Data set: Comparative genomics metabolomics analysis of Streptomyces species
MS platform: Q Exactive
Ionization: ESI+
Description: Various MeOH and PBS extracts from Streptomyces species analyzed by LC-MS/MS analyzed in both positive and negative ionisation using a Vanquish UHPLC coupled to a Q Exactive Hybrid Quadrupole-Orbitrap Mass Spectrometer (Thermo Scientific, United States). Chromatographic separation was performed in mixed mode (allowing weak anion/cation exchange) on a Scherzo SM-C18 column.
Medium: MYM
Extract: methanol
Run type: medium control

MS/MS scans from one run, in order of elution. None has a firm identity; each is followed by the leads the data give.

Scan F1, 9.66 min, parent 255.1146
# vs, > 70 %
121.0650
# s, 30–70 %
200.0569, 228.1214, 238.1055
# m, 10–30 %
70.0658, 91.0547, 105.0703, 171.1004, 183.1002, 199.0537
Small ions: 121.0650 C8H9O+, 105.0703 C8H9+, 91.0547 C7H7+, 70.0658 C4H8N+. No confident formula. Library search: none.

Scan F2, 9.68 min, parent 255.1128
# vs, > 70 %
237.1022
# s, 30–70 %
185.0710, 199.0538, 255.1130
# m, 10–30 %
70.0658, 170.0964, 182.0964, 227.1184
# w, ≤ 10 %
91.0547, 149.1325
Neutral losses: H2O to 237.1022, CO to 227.1184. Main product ions: 237.1022 C15H13N2O+, 227.1184 C14H15N2O+, 185.0710 C11H9N2O+, 182.0964 C13H12N+, 170.0964 C12H12N+, 70.0658 C4H8N+. Ion C15H15N2O2+, likely [M+H]+ of C15H14N2O2; structure open. Confidence 0.71.

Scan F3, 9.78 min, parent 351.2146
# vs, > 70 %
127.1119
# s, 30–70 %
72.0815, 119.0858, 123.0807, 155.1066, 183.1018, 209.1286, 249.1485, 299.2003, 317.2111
Best ion formula, uncertain: C20H31O5+. Confidence 0.70.

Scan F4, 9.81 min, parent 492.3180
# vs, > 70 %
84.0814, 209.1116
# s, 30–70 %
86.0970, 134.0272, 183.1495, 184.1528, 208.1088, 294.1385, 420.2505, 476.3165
Small ions: 86.0970 C5H12N+, 84.0814 C5H10N+. No confident formula. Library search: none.

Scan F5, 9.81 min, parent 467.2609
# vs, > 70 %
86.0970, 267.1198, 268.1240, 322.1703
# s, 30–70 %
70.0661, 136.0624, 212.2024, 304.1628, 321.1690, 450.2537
Small ions: 136.0624 C5H6N5+, 86.0970 C5H12N+. No confident formula. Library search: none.

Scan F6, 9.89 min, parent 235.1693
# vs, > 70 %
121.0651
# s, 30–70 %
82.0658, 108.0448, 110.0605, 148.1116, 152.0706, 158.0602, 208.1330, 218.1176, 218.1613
Small ions: 121.0651 C8H9O+. No confident formula. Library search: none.

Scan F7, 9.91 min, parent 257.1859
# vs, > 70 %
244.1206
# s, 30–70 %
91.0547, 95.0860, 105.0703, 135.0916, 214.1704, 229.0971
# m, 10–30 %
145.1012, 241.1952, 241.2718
Ion C13H25N2O3+, likely [M+H]+ of C13H24N2O3; structure open. This scan alone may not settle the call. Confidence 0.89.

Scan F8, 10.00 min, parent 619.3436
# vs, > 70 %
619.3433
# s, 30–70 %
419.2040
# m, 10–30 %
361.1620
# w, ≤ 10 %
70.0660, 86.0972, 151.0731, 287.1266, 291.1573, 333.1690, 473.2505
Peaks explained: 419.2040 C21H32NaO7+, 361.1620 C18H26NaO6+. Ion C32H52NaO10+, likely [M+Na]+ of C32H52O10; structure open. Confidence 0.88.
